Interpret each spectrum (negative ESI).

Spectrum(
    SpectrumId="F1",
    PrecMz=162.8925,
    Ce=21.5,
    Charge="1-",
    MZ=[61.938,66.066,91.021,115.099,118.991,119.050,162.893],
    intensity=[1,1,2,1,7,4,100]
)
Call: Likely inorganic or metal-containing ion. A better scan would help confirm this. (p = 0.78). Observed at 28.4 min.

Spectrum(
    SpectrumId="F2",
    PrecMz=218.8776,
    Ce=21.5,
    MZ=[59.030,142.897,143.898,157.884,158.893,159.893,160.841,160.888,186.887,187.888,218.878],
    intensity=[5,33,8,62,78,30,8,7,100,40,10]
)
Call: Likely inorganic or metal-containing ion. (p = 0.80). Observed at 28.4 min.

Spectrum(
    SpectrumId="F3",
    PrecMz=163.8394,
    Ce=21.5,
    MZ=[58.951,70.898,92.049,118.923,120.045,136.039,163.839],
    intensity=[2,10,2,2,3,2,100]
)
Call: Likely inorganic or metal-containing ion. A better scan would help confirm this. (p = 0.78). Observed at 28.4 min.

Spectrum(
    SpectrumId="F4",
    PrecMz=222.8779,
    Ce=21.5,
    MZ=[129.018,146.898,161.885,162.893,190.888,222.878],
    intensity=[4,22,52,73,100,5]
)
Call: Likely inorganic or metal-containing ion. (p = 0.80). Observed at 28.4 min.

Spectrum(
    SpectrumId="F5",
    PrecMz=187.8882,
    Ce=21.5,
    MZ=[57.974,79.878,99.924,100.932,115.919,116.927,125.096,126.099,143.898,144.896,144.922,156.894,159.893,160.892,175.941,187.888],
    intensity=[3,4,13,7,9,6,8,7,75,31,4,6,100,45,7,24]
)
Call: Likely inorganic or metal-containing ion. (p = 0.80). Observed at 28.4 min.

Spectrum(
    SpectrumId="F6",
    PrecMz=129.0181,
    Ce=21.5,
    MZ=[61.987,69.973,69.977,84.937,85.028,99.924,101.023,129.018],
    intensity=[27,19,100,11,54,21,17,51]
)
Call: Neutral losses: CO2 to 85.028. The spectrum may be mixed. Observed at 28.4 min.

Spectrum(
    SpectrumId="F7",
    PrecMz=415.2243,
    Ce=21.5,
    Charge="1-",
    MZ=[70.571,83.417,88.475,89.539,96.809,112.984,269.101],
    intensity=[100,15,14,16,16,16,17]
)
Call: Best ion formula, uncertain: C23H31N2O5-. Another ion of the same compound would help confirm this. Much of the strong signal is not assigned to this ion. Observed at 28.5 min.

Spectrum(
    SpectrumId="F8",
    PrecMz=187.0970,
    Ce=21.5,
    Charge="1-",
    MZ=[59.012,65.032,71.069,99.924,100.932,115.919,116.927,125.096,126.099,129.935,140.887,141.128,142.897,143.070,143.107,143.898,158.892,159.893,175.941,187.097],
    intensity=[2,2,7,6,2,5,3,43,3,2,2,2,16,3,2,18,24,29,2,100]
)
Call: Likely inorganic or metal-containing ion. A better scan would help confirm this. (p = 0.78). Observed at 28.5 min.

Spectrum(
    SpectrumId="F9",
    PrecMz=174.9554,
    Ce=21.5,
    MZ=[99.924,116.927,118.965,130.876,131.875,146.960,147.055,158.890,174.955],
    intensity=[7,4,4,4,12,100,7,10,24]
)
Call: Likely inorganic or metal-containing ion. (p = 0.80). Observed at 28.5 min.

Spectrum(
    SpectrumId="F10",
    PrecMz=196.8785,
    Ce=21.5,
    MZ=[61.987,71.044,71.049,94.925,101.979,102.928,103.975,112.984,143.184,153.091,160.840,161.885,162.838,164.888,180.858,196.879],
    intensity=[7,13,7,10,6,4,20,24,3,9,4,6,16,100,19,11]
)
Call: Likely inorganic or metal-containing ion. (p = 0.80) The spectrum may be mixed. Observed at 28.5 min.

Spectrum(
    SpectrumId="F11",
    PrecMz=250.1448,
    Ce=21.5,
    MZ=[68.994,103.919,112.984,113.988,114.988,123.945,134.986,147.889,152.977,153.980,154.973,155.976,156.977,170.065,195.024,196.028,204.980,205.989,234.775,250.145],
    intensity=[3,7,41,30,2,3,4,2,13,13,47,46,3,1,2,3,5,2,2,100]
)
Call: Likely inorganic or metal-containing ion. (p = 0.80) The spectrum may be mixed. Observed at 28.6 min.

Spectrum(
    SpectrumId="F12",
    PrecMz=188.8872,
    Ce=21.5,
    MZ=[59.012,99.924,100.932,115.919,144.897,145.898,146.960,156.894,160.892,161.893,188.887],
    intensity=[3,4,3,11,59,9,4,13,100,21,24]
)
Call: Likely inorganic or metal-containing ion. (p = 0.80). Observed at 28.6 min.

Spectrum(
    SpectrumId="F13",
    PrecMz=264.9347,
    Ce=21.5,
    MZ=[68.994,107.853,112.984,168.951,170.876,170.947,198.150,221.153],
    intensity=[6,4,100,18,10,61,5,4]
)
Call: Likely inorganic or metal-containing ion. (p = 0.80). Observed at 28.6 min.

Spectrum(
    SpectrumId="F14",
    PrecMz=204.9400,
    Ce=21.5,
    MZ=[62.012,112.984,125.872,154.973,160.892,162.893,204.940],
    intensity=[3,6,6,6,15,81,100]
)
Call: Likely inorganic or metal-containing ion. (p = 0.80). Observed at 28.6 min.

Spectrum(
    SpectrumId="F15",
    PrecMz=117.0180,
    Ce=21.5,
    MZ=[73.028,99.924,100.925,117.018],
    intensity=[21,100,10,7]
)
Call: Likely inorganic or metal-containing ion. (p = 0.80) The spectrum may be mixed. Observed at 28.6 min.

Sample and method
Species: Solanum lycopersicum
Mass spectrometer: Thermo Q Exactive Plus Orbitrap
Extract: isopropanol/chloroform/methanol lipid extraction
Material: roots
Method: C30 reversed phase, negative mode
Strain: Moneymaker
Treatment: control (no waterlogging)
Sample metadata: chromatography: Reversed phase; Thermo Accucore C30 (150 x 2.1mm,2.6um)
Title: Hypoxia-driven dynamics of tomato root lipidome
